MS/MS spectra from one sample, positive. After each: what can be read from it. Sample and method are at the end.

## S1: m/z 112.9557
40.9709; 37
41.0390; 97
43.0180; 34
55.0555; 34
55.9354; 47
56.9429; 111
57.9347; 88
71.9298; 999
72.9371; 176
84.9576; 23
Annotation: Reads as inorganic or metal-containing ion. (p = 0.80).

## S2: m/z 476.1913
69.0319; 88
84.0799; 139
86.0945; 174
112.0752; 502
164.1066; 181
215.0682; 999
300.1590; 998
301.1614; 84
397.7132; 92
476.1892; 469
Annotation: Mass differences fit C6H8O6 to 300.1590. Fragments with one fitting formula: 164.1066 C10H14NO+, 112.0752 C6H10NO+, 84.0799 C5H10N+.

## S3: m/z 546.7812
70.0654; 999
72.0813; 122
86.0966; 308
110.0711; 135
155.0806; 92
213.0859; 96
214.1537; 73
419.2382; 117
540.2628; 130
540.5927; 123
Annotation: Fragments with one fitting formula: 110.0711 C5H8N3+, 86.0966 C5H12N+, 72.0813 C4H10N+, 70.0654 C4H8N+.

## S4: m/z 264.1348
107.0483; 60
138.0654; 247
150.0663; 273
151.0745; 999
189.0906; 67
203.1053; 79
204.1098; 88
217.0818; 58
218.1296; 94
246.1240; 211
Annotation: Mass differences fit H2O to 246.1240. Fragments with one fitting formula: 138.0654 C6H8N3O+. Tentative formulas, best first: C13H18N3O3+ 0.62. The first would be C13H17N3O3 as [M+H]+.

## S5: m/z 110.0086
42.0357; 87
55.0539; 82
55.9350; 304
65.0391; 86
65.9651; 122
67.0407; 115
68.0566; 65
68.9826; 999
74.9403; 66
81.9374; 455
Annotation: Reads as inorganic or metal-containing ion. (p = 0.80).

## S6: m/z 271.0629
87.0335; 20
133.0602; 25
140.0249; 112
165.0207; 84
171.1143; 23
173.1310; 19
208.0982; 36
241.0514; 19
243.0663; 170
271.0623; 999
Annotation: Mass differences fit CO to 243.0663, CH2O to 241.0514. Tentatively Nordiazepam, OC1=Nc2ccc(Cl)cc2C(c2ccccc2)=NC1 (C15H11ClN2O, [M+H]+).

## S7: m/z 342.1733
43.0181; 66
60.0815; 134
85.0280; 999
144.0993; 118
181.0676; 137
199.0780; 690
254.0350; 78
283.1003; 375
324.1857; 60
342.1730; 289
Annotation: Mass differences fit C3H9N to 283.1003. Fragments with one fitting formula: 85.0280 C4H5O2+, 43.0181 C2H3O+. Tentative formulas, best first: C17H28NO4S+ 0.69. The first would be C17H27NO4S as [M+H]+.

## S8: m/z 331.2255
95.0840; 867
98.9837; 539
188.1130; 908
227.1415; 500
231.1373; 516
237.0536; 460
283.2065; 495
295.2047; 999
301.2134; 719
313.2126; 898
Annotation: Mass differences fit CH2O to 301.2134, 2 H2O to 295.2047.

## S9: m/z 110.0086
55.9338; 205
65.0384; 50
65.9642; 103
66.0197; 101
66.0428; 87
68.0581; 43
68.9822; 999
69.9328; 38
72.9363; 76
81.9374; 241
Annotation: Reads as inorganic or metal-containing ion. (p = 0.80).

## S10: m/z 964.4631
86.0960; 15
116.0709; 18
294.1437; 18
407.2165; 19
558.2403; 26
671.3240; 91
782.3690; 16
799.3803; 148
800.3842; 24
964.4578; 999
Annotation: Fragments with one fitting formula: 116.0709 C5H10NO2+, 86.0960 C5H12N+.

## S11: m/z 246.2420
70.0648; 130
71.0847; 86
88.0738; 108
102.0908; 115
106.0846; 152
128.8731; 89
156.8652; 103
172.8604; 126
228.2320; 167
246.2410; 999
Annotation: Mass differences fit H2O to 228.2320. Fragments with one fitting formula: 102.0908 C5H12NO+, 71.0847 C5H11+.

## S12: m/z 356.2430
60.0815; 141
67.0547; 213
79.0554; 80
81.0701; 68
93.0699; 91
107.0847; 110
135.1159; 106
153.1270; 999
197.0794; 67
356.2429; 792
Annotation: Ion C19H34NO5+, likely [M+H]+ of C19H33NO5; structure open. (p = 0.79).

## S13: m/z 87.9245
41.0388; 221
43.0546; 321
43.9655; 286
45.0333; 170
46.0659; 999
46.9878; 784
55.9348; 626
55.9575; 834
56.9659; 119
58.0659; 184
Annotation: No annotation.

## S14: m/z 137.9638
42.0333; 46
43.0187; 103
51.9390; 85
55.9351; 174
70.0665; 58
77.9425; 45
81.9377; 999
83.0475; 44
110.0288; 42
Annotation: Reads as inorganic or metal-containing ion. (p = 0.80).

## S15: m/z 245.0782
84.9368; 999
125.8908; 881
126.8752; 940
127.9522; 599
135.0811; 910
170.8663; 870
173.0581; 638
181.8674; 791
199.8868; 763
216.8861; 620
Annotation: Not annotated.

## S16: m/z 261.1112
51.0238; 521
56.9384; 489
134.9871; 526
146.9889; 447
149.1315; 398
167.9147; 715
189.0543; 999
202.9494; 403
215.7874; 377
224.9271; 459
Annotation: Unknown.

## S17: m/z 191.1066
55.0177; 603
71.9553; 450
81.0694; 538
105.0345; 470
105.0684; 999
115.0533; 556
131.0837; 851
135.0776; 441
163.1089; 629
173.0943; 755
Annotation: Ion C12H15O2+, likely [M+H]+ of C12H14O2; structure open.

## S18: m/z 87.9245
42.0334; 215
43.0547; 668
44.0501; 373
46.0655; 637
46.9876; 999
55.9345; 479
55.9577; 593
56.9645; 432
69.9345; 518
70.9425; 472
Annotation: Unassigned.

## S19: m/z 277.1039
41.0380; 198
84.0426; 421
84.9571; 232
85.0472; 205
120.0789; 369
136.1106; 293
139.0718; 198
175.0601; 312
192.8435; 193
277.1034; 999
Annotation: Fragments with one fitting formula: 41.0380 C3H5+.

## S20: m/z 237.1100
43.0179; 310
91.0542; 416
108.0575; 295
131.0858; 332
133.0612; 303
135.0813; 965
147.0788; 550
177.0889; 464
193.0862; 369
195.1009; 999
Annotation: Mass differences fit C2H4O2 to 177.0889. Fragments with one fitting formula: 43.0179 C2H3O+.

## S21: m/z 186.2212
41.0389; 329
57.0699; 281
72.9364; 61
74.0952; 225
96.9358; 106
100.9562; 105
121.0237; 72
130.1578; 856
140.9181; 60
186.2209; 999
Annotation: Mass differences fit C4H8 to 130.1578. Best ion formula, uncertain: C12H28N+. The call may need more than this one scan. (p = 0.84).

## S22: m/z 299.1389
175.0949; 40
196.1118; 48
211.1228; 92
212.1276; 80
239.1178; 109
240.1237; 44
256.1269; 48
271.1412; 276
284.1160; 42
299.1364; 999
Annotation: Mass differences fit C2H4O2 to 239.1178.

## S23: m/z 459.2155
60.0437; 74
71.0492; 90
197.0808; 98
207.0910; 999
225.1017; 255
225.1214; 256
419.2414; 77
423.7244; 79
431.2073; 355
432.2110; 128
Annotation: Fragments with one fitting formula: 71.0492 C4H7O+, 60.0437 C2H6NO+.

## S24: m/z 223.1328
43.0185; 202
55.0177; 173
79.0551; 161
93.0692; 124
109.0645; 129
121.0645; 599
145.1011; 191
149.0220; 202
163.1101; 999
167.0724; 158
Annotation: Composition C13H19O3+; not identified further. (p = 0.99).

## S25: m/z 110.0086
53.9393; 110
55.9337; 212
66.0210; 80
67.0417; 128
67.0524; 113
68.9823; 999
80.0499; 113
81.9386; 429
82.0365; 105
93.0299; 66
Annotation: Reads as inorganic or metal-containing ion. (p = 0.80).

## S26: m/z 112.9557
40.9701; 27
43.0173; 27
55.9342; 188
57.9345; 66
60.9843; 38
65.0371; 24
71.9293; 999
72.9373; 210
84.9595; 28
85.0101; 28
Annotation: Reads as inorganic or metal-containing ion. (p = 0.80).

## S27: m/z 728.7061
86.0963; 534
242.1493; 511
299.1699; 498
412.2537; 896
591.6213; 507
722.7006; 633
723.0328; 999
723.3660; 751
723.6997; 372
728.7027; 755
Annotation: Fragments with one fitting formula: 86.0963 C5H12N+.

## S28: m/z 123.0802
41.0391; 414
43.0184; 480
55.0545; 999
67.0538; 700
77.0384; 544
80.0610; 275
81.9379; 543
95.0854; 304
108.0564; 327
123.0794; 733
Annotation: Mass differences fit CO to 95.0854, C2H6O to 77.0384. Ion C8H11O+, likely [M+H]+ of C8H10O; structure open. (p = 0.77).

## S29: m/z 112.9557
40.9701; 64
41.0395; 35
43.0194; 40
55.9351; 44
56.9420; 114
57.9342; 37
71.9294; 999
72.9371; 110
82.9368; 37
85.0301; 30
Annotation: Reads as inorganic or metal-containing ion. (p = 0.80).

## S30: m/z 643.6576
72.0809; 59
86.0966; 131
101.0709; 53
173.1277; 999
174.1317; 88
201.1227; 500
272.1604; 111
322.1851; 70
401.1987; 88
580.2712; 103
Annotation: Fragments with one fitting formula: 101.0709 C4H9N2O+, 86.0966 C5H12N+, 72.0809 C4H10N+.

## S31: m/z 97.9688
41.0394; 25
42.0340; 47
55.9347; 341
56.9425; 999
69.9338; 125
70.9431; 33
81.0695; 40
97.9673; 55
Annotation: Reads as inorganic or metal-containing ion. (p = 0.80).

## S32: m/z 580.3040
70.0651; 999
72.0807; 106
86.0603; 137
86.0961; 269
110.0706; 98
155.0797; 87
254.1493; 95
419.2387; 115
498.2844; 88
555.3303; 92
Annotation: Fragments with one fitting formula: 110.0706 C5H8N3+, 86.0961 C5H12N+, 86.0603 C4H8NO+, 72.0807 C4H10N+, 70.0651 C4H8N+.

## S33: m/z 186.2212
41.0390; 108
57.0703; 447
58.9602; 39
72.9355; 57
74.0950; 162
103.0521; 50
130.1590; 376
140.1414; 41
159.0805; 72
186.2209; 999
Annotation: Mass differences fit C4H8 to 130.1590. Best ion formula, uncertain: C12H28N+. The call may need more than this one scan. (p = 0.84).

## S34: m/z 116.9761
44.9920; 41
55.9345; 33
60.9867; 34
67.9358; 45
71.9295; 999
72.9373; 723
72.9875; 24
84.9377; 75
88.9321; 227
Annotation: Reads as inorganic or metal-containing ion. (p = 0.80).

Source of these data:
Source: Homo sapiens
Mass spectrometer: 6545 Q-TOF LC/MS
Study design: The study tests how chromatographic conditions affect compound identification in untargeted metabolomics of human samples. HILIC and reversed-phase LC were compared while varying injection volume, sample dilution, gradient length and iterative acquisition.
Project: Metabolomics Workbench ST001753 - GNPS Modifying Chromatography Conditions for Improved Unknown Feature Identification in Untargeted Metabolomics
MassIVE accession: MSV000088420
